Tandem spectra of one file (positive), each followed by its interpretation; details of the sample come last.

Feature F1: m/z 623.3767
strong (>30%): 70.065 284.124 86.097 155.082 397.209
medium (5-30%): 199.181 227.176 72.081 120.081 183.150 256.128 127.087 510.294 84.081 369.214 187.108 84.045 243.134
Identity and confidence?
Tentative composition C30H51N6O8+. This ion alone may not settle the call. Estimated probability 0.71. Retention time: 3.7 min.
Peaks: m/z 70.065 C4H8N+ | m/z 72.081 C4H10N+ | m/z 84.045 C4H6NO+ | m/z 84.081 C5H10N+ | m/z 86.097 C5H12N+ | m/z 120.081 C8H10N+ | m/z 127.087 C6H11N2O+ | m/z 155.082 C7H11N2O2+ | m/z 183.150 C10H19N2O+ | m/z 187.108 C8H15N2O3+ | m/z 199.181 C11H23N2O+ | m/z 227.176 C12H23N2O2+ | m/z 243.134 C11H19N2O4+ | m/z 284.124 C12H18N3O5+ | m/z 369.214 C17H29N4O5+ | m/z 397.209 C18H29N4O6+ | m/z 510.294 C24H40N5O7+

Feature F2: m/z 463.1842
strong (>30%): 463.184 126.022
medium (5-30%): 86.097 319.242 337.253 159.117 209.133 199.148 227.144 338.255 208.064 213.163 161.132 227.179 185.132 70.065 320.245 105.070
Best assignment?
[M+Na]+ of C24H28N2O6; best candidate, uncertain: Diferuloyl putrescine, COc1cc(C=CC(=O)NCCCCNC(=O)C=Cc2ccc(O)c(OC)c2)ccc1O. Estimated probability 0.68. Retention time: 3.7 min.
Candidates for C24H28N2O6 [M+Na]+, with the chance of each: Diferuloyl putrescine, COc1cc(C=CC(=O)NCCCCNC(=O)C=Cc2ccc(O)c(OC)c2)ccc1O, p=0.68 | COc1ccc(C=CC(=O)NCCCCNC(=O)C=Cc2ccc(OC)c(O)c2)cc1O, p=0.04 | not listed, p=0.28
Peaks: m/z 70.065 C4H8N+ | m/z 86.097 C5H12N+ | m/z 105.070 C8H9+ | m/z 159.117 C12H15+ | m/z 161.132 C12H17+ | m/z 185.132 C14H17+ | m/z 199.148 C15H19+ | m/z 208.064 C13H8N2O+• | m/z 209.133 C16H17+ | m/z 213.163 C16H21+ | m/z 227.144 C16H19O+ | m/z 227.179 C17H23+ | m/z 463.184 precursor

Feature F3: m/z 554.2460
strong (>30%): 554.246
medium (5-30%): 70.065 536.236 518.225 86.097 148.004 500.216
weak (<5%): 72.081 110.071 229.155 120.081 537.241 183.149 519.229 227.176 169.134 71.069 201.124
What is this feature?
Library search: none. No confident formula. Losses from the precursor: H2O to 536.236, 2 H2O to 518.225, 3 H2O to 500.216. Fragments with one fitting formula: 169.134 C9H17N2O+, 120.081 C8H10N+, 110.071 C5H8N3+, 86.097 C5H12N+, 72.081 C4H10N+, 70.065 C4H8N+. Retention time: 3.8 min.

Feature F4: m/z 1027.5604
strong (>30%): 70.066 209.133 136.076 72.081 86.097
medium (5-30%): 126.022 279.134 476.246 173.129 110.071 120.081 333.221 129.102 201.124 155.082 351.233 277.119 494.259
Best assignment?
C52H87N2O14S2+; most likely C26H43NO7S as [2M+H]+. No structure assigned. This ion alone may not settle the call. Estimated probability 0.75. Retention time: 3.8 min.
Peaks: m/z 70.066 C4H8N+ | m/z 72.081 C4H10N+ | m/z 86.097 C5H12N+ | m/z 120.081 C8H10N+ | m/z 126.022 C2H8NO3S+ | m/z 136.076 C8H10NO+ | m/z 155.082 C7H11N2O2+ | m/z 173.129 C8H17N2O2+ | m/z 201.124 C9H17N2O3+ | m/z 277.119 C14H17N2O4+ | m/z 279.134 C14H19N2O4+

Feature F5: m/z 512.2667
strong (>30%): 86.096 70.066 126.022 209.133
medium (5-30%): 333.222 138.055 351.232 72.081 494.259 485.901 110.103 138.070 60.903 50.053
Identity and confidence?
C26H42NO7S+; most likely C26H41NO7S as [M+H]+. No structure assigned. A better scan would help confirm this. Estimated probability 0.75. Retention time: 3.8 min.
Peaks: m/z 70.066 C4H8N+ | m/z 72.081 C4H10N+ | m/z 86.096 C5H12N+ | m/z 126.022 C2H8NO3S+ | m/z 138.055 C7H8NO2+ | m/z 209.133 C16H17+ | m/z 333.222 C24H29O+ | m/z 351.232 C24H31O2+ | m/z 494.259 C26H40NO6S+

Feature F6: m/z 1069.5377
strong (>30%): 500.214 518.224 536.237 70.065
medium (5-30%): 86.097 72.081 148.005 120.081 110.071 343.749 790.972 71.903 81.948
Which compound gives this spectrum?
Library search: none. No confident formula. Fragments with one fitting formula: 120.081 C8H10N+, 110.071 C5H8N3+, 86.097 C5H12N+, 72.081 C4H10N+, 70.065 C4H8N+. Retention time: 3.8 min.

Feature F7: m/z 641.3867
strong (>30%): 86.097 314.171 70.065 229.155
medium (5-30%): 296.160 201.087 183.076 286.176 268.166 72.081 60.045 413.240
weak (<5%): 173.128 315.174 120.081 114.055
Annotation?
C30H53N6O9+; most likely C30H52N6O9 as [M+H]+. No structure assigned. Estimated probability 0.81. Retention time: 3.8 min.
Peaks: m/z 60.045 C2H6NO+ | m/z 70.065 C4H8N+ | m/z 72.081 C4H10N+ | m/z 86.097 C5H12N+ | m/z 173.128 C8H17N2O2+ | m/z 183.076 C8H11N2O3+ | m/z 201.087 C8H13N2O4+ | m/z 229.155 C11H21N2O3+ | m/z 268.166 C13H22N3O3+ | m/z 286.176 C13H24N3O4+ | m/z 296.160 C14H22N3O4+ | m/z 314.171 C14H24N3O5+ | m/z 413.240 C19H33N4O6+

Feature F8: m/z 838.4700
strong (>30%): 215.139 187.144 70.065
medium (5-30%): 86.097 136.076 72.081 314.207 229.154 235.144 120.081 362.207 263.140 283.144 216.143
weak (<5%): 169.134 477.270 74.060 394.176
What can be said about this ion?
C43H64N7O10+; most likely C43H63N7O10 as [M+H]+. No structure assigned. Likely class: Carboxylic acids and derivatives. Estimated probability 0.73. Retention time: 3.8 min.
Peaks: m/z 70.065 C4H8N+ | m/z 72.081 C4H10N+ | m/z 86.097 C5H12N+ | m/z 120.081 C8H10N+ | m/z 136.076 C8H10NO+ | m/z 169.134 C9H17N2O+ | m/z 187.144 C9H19N2O2+ | m/z 215.139 C10H19N2O3+ | m/z 229.154 C11H21N2O3+ | m/z 235.144 C13H19N2O2+ | m/z 263.140 C14H19N2O3+ | m/z 283.144 C17H19N2O2+ | m/z 314.207 C15H28N3O4+ | m/z 362.207 C19H28N3O4+

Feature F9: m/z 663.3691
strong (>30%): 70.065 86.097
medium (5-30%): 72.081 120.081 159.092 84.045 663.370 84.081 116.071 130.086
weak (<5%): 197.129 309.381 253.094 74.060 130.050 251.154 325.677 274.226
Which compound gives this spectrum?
C30H52N6NaO9+; most likely C30H52N6O9 as [M+Na]+. No structure assigned. This ion alone may not settle the call. Estimated probability 0.75. Retention time: 3.8 min.
Peaks: m/z 70.065 C4H8N+ | m/z 72.081 C4H10N+ | m/z 84.045 C4H6NO+ | m/z 84.081 C5H10N+ | m/z 86.097 C5H12N+ | m/z 116.071 C5H10NO2+ | m/z 120.081 C8H10N+ | m/z 130.086 C6H12NO2+ | m/z 159.092 C10H11N2+ | m/z 663.370 precursor

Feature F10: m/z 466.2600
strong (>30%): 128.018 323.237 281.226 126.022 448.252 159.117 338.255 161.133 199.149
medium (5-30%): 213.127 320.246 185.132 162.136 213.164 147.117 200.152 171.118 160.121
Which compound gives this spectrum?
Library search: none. No confident formula. Fragments with one fitting formula: 159.117 C12H15+, 147.117 C11H15+. Retention time: 3.8 min.

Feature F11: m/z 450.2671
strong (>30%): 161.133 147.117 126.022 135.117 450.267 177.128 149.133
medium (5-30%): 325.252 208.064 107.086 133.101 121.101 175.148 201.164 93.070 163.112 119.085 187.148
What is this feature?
[M+H-2H2O]+ of C25H43NO6S; a weak lead is CC(CC(=O)NCCS(=O)(=O)O)C1CCC2C3C(O)CC4CC(O)CCC4(C)C3CCC12C or something close to it. Estimated probability 0.68. Retention time: 3.8 min.
Peaks: m/z 93.070 C7H9+ | m/z 107.086 C8H11+ | m/z 119.085 C9H11+ | m/z 121.101 C9H13+ | m/z 126.022 C2H8NO3S+ | m/z 133.101 C10H13+ | m/z 135.117 C10H15+ | m/z 147.117 C11H15+ | m/z 149.133 C11H17+ | m/z 161.133 C12H17+ | m/z 163.112 C11H15O+ | m/z 175.148 C13H19+ | m/z 177.128 C12H17O+ | m/z 187.148 C14H19+ | m/z 201.164 C15H21+ | m/z 208.064 C7H14NO4S+ | m/z 325.252 C23H33O+ | m/z 450.267 precursor

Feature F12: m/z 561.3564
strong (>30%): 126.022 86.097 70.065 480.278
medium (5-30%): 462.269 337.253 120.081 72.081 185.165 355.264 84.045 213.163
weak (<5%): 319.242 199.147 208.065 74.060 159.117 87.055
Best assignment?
Tentative composition C28H53N2O7S+. Estimated probability 0.68. Retention time: 3.8 min.
Candidates for C28H49NO7S [M+NH4]+, with the chance of each: CCC1C(O)C2C3CCC(C(C)CCC(=O)NCCS(=O)(=O)O)C3(C)CC(O)C2C2(C)CCC(O)CC12, p=0.10 | COC1(OC)CCC2(C)C(CC(O)C3C2CCC2(C)C(C(C)CCC(=O)NCCS(=O)(=O)O)CCC32)C1 (in silico), p=0.06 | not listed, p=0.84
Peaks: m/z 70.065 C4H8N+ | m/z 72.081 C4H10N+ | m/z 74.060 C3H8NO+ | m/z 84.045 C4H6NO+ | m/z 86.097 C5H12N+ | m/z 87.055 C3H7N2O+ | m/z 120.081 C8H10N+ | m/z 126.022 C2H8NO3S+ | m/z 159.117 C12H15+ | m/z 185.165 C10H21N2O+ | m/z 199.147 C15H19+ | m/z 208.065 C7H14NO4S+ | m/z 213.163 C16H21+ | m/z 319.242 C16H35N2O2S+ | m/z 337.253 C16H37N2O3S+ | m/z 462.269 C26H40NO4S+ | m/z 480.278 C26H42NO5S+

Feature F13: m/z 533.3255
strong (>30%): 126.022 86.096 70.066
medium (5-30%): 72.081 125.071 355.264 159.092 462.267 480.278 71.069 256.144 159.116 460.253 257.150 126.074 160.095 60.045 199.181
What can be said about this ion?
Tentative composition C26H49N2O7S+. A better scan would help confirm this. Estimated probability 0.81. Retention time: 3.8 min.
Candidates for C26H45NO7S [M+NH4]+, with the chance of each: CC(CCC(=O)NCCS(=O)(=O)O)C1CCC2C3(O)CCC4CC(O)CCC4(C)C3CC(O)C12C, p=0.09 | taurohyocholic acid, CC(CCC(=O)NCCS(=O)(=O)O)C1CCC2C3C(O)C(O)C4CC(O)CCC4(C)C3CCC12C, p=0.05 | not listed, p=0.86
Peaks: m/z 60.045 C2H6NO+ | m/z 70.066 C4H8N+ | m/z 72.081 C4H10N+ | m/z 86.096 C5H12N+ | m/z 125.071 C6H9N2O+ | m/z 126.022 C2H8NO3S+ | m/z 159.092 C10H11N2+ | m/z 159.116 C12H15+ | m/z 199.181 C11H23N2O+ | m/z 257.150 C12H21N2O4+ | m/z 355.264 C24H35O2+ | m/z 462.267 C26H40NO4S+ | m/z 480.278 C26H42NO5S+

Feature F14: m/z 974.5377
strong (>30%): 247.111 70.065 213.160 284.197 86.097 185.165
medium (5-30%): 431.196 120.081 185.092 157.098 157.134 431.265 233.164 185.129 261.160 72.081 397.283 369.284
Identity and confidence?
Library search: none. No confident formula. Fragments with one fitting formula: 157.134 C8H17N2O+, 157.098 C7H13N2O2+, 120.081 C8H10N+, 86.097 C5H12N+, 72.081 C4H10N+, 70.065 C4H8N+. Retention time: 3.8 min.

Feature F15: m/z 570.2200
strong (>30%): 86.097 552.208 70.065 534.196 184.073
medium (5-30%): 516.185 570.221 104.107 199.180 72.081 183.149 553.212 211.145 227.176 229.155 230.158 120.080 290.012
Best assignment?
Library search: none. No confident formula. Fragments with one fitting formula: 120.080 C8H10N+, 104.107 C5H14NO+, 86.097 C5H12N+, 72.081 C4H10N+, 70.065 C4H8N+. Retention time: 3.8 min.

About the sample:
Organism: Mus musculus
Instrument: Q Exactive
Method: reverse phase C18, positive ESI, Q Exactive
Material: pancreas
Extract: methanol-water (1:1)
Project: ABX 3D Mouse Plates 1-16
Tags: 3DMouse
